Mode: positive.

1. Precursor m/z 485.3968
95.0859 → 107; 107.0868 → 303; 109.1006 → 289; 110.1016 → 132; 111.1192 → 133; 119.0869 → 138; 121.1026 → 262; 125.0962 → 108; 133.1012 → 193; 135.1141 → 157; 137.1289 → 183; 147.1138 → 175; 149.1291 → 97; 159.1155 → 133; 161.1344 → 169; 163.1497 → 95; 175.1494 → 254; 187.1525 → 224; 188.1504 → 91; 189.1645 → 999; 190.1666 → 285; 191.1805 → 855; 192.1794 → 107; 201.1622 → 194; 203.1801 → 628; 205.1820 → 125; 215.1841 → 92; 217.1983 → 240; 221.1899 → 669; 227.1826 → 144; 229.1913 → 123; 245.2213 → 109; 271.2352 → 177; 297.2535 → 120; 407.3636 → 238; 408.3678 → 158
The ion is C32H53O3+. A better scan would help confirm this. Retention 9.3 min.

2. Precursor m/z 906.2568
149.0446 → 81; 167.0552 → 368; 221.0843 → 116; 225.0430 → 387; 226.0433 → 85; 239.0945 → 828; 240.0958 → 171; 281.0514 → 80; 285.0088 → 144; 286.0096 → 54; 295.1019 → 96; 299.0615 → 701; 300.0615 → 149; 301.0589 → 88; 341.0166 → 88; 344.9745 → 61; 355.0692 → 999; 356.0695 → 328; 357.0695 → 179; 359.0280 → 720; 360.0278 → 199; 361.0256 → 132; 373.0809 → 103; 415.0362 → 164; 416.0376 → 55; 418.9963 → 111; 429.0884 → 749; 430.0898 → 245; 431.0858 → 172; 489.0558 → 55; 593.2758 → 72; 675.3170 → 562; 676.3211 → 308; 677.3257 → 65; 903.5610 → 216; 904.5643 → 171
Likely siloxane background ion. Confidence 0.95. Retention 10.3 min.

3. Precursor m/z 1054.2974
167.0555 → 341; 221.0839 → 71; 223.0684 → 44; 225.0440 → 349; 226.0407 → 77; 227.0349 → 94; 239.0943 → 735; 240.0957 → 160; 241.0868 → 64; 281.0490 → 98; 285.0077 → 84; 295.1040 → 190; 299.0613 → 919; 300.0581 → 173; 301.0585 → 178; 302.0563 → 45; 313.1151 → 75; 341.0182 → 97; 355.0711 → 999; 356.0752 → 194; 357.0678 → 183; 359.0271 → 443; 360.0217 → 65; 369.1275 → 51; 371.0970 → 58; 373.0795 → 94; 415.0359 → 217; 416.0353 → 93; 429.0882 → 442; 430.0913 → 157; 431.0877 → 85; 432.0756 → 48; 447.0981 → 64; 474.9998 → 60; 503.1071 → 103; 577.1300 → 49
Likely siloxane background ion. Confidence 0.95. Retention 9.4 min.

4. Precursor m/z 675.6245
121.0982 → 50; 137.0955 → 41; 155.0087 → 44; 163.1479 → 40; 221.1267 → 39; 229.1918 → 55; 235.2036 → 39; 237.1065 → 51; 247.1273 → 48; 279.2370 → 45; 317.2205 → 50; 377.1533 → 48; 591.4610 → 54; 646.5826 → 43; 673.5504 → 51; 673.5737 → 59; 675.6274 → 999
Ion formula probably C42H84NaO4+. This ion alone may not settle the call. Retention 10.1 min.

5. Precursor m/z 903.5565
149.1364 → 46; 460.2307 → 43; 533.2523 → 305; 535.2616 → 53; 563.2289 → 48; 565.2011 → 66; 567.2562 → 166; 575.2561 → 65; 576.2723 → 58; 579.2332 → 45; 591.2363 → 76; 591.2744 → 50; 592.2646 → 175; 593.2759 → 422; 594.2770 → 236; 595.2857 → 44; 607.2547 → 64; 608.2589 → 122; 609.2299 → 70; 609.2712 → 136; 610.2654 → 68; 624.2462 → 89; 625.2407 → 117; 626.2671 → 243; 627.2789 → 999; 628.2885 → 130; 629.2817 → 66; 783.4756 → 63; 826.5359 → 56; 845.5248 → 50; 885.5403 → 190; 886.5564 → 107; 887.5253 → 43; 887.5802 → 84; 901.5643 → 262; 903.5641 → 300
Likely formula C55H74N4O7 ([M+H]+, ion C55H75N4O7+). A better scan would help confirm this. Confidence 0.88. Retention 9.8 min.
Fragment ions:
- m/z 903.5641 precursor
- m/z 886.5564 C55H74N4O6+•
- m/z 845.5248 C52H69N4O6+ (C3H6O lost)
- m/z 628.2885 C35H40N4O7+•
- m/z 627.2789 C35H39N4O7+
- m/z 609.2712 C35H37N4O6+
- m/z 607.2547 C35H35N4O6+
- m/z 593.2759 C35H37N4O5+
- m/z 592.2646 C35H36N4O5+•
- m/z 591.2744 C38H39O6+
- m/z 591.2363 C37H35O7+
- m/z 575.2561 C36H35N2O5+
- m/z 563.2289 C33H31N4O5+

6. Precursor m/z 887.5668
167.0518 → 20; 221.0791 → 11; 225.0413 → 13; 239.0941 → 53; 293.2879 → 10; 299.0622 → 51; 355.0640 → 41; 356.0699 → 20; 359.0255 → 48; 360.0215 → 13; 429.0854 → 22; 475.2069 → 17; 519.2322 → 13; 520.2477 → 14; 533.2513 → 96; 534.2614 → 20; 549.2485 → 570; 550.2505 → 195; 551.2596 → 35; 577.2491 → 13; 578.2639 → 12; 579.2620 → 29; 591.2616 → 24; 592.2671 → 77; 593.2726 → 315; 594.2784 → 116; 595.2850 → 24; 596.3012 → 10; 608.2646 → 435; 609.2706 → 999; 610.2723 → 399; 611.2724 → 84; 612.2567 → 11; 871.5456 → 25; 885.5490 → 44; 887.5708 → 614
Ion formula probably C55H75N4O6+. Class: Tetrapyrroles and derivatives. A better scan would help confirm this. Confidence 0.73. Retention 10.4 min.
Fragment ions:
- m/z 887.5708 precursor
- m/z 609.2706 C35H37N4O6+
- m/z 608.2646 C35H36N4O6+•
- m/z 593.2726 C35H37N4O5+
- m/z 592.2671 C37H38NO6+
- m/z 549.2485 C33H33N4O4+

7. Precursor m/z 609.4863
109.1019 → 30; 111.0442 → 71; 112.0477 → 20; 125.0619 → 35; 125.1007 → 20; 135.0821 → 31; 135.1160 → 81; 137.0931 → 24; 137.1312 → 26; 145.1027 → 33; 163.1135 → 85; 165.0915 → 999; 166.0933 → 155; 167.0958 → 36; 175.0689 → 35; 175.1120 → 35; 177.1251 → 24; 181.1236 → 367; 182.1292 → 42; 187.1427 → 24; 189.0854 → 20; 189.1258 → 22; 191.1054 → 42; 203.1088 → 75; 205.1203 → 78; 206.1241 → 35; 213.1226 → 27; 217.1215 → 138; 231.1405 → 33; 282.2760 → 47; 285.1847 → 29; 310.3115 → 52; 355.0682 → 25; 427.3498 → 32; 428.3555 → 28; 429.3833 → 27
Ion formula probably C40H65O4+. A better scan would help confirm this. Confidence 0.88. Retention 9.6 min.
Fragment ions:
- m/z 217.1215 C14H17O2+
- m/z 165.0915 C10H13O2+
- m/z 135.1160 C10H15+
- m/z 111.0442 C6H7O2+

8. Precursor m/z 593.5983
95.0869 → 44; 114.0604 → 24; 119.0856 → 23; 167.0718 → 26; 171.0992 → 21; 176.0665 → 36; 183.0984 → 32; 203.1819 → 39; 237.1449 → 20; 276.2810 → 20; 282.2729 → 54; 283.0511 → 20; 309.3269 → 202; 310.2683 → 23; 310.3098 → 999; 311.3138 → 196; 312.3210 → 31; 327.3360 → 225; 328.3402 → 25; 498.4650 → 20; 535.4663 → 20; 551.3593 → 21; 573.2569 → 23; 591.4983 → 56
Ion formula probably C38H77N2O2+. This spectrum alone may not be enough to confirm it. Confidence 0.66. Retention 9.5 min.
Candidates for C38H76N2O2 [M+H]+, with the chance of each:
- CCCCCCCCCCCCCCCCCC(=O)NCCNC(=O)CCCCCCCCCCCCCCCCC 45%
- N-(2-aminoethyl)-N-octadecanoyloctadecanamide, CCCCCCCCCCCCCCCCCC(=O)N(CCN)C(=O)CCCCCCCCCCCCCCCCC 3%
- other 52%
Fragment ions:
- m/z 327.3360 C20H43N2O+
- m/z 310.3098 C20H40NO+
- m/z 309.3269 C20H41N2+

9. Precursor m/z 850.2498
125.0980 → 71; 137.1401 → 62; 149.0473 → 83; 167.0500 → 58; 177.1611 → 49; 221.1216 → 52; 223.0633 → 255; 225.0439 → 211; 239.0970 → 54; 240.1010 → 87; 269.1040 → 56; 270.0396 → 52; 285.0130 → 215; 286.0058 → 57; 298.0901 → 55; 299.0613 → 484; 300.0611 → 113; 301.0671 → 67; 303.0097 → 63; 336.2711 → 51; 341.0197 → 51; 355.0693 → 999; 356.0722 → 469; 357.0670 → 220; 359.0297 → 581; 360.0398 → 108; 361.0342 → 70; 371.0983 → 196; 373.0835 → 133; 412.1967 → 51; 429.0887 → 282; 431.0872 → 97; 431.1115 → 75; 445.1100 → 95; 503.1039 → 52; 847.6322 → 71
Likely siloxane background ion. Confidence 0.95. Retention 9.5 min.

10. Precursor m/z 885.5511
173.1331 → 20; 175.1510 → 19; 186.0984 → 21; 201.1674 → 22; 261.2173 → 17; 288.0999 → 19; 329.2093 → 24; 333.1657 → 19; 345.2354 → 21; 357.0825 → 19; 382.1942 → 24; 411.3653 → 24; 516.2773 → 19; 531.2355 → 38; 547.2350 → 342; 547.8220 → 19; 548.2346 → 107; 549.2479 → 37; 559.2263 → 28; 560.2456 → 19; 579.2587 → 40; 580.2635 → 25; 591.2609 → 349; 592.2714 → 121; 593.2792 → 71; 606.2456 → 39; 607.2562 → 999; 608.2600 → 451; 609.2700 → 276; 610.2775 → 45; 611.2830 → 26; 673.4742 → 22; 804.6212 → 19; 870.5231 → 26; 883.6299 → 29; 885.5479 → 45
Likely formula C55H72N4O6 ([M+H]+, ion C55H73N4O6+). Class: Tetrapyrroles and derivatives. Confidence 0.85. Retention 9.4 min.
Candidates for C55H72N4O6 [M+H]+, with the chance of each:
- C=CC1=C(C)C2=NC1=CC1=NC(=C(CC)C1=CO)C=c1[nH]c3c(c1C)C(=O)C(C(=O)OC)C=3C1=NC(=C2)C(C)C1CCC(=O)OCC=C(C)CCCC(C)CCCC(C)CCCC(C)C 30%
- C=CC1=C(C)C2=NC1=CC1=NC(=CC3=NC4=C(C5=NC(=C2)C(C)C5CCC(=O)OCC=C(C)CCCC(C)CCCC(C)CCCC(C)C)C(O)(C(=O)OC)C(=O)C4=C3C)C(CC)=C1C 7%
- C=CC1=C2C=C3N=C(C=c4[nH]c5c(c4C)C(=O)C(C(=O)OC)C=5C4=NC(=CC(=N2)C1=CO)C(C)C4CCC(=O)OCC=C(C)CCCC(C)CCCC(C)CCCC(C)C)C(CC)=C3C 4%
- other 59%
Fragment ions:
- m/z 885.5479 precursor
- m/z 609.2700 C35H37N4O6+
- m/z 607.2562 C35H35N4O6+
- m/z 592.2714 C37H38NO6+
- m/z 591.2609 C35H35N4O5+
- m/z 547.2350 C33H31N4O4+

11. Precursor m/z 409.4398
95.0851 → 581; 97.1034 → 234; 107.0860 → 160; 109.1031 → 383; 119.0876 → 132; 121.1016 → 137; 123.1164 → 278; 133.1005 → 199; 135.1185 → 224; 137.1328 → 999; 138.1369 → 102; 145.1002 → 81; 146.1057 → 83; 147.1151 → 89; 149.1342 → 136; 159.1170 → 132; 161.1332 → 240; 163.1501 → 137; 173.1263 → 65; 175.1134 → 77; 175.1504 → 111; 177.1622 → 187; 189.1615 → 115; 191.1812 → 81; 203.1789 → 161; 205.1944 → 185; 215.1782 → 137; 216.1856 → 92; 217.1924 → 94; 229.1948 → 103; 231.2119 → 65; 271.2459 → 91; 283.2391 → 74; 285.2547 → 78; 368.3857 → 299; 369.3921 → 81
Fragments with one fitting formula: 159.1170 C12H15+, 137.1328 C10H17+, 133.1005 C10H13+, 123.1164 C9H15+, 121.1016 C9H13+, 107.0860 C8H11+, 95.0851 C7H11+. Retention 9.4 min.

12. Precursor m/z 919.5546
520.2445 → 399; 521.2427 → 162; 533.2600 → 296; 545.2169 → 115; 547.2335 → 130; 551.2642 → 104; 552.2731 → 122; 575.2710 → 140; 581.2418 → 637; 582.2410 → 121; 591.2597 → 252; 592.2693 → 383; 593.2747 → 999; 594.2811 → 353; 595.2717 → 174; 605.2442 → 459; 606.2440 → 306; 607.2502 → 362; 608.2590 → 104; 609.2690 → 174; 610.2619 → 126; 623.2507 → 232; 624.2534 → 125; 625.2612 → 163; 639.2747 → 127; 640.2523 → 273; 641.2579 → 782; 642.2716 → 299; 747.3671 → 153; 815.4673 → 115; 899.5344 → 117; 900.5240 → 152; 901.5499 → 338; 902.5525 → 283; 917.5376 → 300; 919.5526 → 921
Likely formula C55H74N4O8 ([M+H]+, ion C55H75N4O8+). A better scan would help confirm this. Confidence 0.72. Retention 9.4 min.
Fragment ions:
- m/z 919.5526 precursor
- m/z 902.5525 C55H74N4O7+•
- m/z 901.5499 C55H73N4O7+ (H2O lost)
- m/z 815.4673 C54H61N3O4+•
- m/z 747.3671 C45H51N2O8+
- m/z 641.2579 C35H37N4O8+
- m/z 640.2523 C35H36N4O8+•
- m/z 623.2507 C35H35N4O7+
- m/z 609.2690 C35H37N4O6+
- m/z 606.2440 C35H34N4O6+•
- m/z 594.2811 C32H40N3O8+
- m/z 593.2747 C35H37N4O5+
- m/z 592.2693 C37H38NO6+
- m/z 591.2597 C35H35N4O5+
- m/z 581.2418 C33H33N4O6+
- m/z 552.2731 C35H38NO5+
- m/z 533.2600 C26H37N4O8+
- m/z 521.2427 C33H33N2O4+
- m/z 520.2445 C29H34N3O6+

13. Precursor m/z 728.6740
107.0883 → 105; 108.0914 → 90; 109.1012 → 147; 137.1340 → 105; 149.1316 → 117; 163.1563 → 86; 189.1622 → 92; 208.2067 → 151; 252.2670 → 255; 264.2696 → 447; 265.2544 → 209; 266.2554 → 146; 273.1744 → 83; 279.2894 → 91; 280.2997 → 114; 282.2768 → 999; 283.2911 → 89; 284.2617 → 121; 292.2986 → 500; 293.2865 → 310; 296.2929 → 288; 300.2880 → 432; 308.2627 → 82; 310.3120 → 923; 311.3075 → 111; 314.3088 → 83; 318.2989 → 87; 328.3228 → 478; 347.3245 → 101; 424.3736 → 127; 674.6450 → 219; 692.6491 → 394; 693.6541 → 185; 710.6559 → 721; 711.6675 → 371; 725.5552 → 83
Ion formula probably C44H90NO6+. A better scan would help confirm this. Retention 9.6 min.

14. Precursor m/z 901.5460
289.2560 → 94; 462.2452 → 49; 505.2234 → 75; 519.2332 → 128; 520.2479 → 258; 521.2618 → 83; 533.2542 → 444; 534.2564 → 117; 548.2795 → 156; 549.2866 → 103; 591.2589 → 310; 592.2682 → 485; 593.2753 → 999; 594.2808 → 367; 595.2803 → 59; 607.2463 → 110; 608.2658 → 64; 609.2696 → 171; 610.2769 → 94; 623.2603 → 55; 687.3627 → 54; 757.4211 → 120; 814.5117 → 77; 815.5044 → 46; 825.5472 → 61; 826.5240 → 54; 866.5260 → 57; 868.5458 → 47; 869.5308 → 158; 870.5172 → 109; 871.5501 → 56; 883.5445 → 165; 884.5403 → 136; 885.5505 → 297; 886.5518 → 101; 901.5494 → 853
Ion formula probably C55H73N4O7+. This ion alone may not settle the call. Confidence 0.73. Retention 9.7 min.
Fragment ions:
- m/z 901.5494 precursor
- m/z 884.5403 C55H72N4O6+•
- m/z 814.5117 C52H68N3O5+ (C3H5NO2 lost)
- m/z 610.2769 C37H40NO7+
- m/z 609.2696 C35H37N4O6+
- m/z 608.2658 C37H38NO7+
- m/z 607.2463 C36H35N2O7+
- m/z 593.2753 C35H37N4O5+
- m/z 592.2682 C37H38NO6+
- m/z 591.2589 C35H35N4O5+
- m/z 548.2795 C36H38NO4+
- m/z 521.2618 C30H37N2O6+
- m/z 520.2479 C34H34NO4+
- m/z 519.2332 C29H33N3O6+•

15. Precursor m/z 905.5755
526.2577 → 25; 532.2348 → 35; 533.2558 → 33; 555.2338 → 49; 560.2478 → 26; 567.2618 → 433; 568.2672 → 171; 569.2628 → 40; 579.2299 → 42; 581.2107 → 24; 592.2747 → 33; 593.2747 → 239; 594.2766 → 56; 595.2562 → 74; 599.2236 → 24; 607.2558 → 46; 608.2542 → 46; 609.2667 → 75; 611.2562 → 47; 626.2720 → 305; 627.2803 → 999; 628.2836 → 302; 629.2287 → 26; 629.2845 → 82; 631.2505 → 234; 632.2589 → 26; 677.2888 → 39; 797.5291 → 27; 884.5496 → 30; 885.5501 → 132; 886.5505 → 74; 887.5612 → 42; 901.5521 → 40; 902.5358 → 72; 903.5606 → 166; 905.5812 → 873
Ion formula probably C55H77N4O7+. Class: Tetrapyrroles and derivatives. Confidence 0.61. Retention 9.7 min.
Candidates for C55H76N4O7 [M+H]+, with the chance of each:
- CCC1c2cc3[nH]c4c(c3C)C(=O)C(O)(C(=O)OC)c4c3nc(cc4[nH]c(cc(n2)C1C)c(C(C)=O)c4C)C(C)C3CCC(=O)OCC=C(C)CCCC(C)CCCC(C)CCCC(C)C 14%
- C=Cc1c2[nH]c(c1C)C=C1NC(C3=c4[nH]c(c(C)c4C(=O)C3C(=O)OC)=Cc3[nH]c(c(=CO)c3CC)=C2O)C(CCC(=O)OCC=C(C)CCCC(C)CCCC(C)CCCC(C)C)C1C 6%
- other 80%
Fragment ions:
- m/z 905.5812 precursor
- m/z 627.2803 C35H39N4O7+
- m/z 626.2720 C35H38N4O7+•
- m/z 607.2558 C35H35N4O6+
- m/z 595.2562 C34H35N4O6+
- m/z 593.2747 C35H37N4O5+
- m/z 569.2628 C34H37N2O6+
- m/z 567.2618 C33H35N4O5+

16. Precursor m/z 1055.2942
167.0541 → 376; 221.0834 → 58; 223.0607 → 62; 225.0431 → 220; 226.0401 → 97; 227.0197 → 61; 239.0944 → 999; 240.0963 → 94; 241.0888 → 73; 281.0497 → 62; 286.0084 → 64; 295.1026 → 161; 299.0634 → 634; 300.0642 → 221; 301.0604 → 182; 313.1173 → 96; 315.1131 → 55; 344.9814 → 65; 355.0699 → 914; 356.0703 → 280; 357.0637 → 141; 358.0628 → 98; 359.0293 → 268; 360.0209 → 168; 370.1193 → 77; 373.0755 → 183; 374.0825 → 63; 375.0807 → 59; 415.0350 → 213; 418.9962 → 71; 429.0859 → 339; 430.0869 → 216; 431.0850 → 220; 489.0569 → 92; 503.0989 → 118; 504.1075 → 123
Likely siloxane background ion. Confidence 0.95. Retention 9.5 min.

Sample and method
Source: Atta texana
Instrument: maXis
Study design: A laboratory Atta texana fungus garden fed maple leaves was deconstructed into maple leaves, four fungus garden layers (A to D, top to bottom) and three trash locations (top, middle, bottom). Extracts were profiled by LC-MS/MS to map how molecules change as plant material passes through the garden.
Setting: fungus garden layer B
Extract: dichloromethane-methanol (2:1)
Method: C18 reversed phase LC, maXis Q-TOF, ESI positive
Material: fungus garden
Data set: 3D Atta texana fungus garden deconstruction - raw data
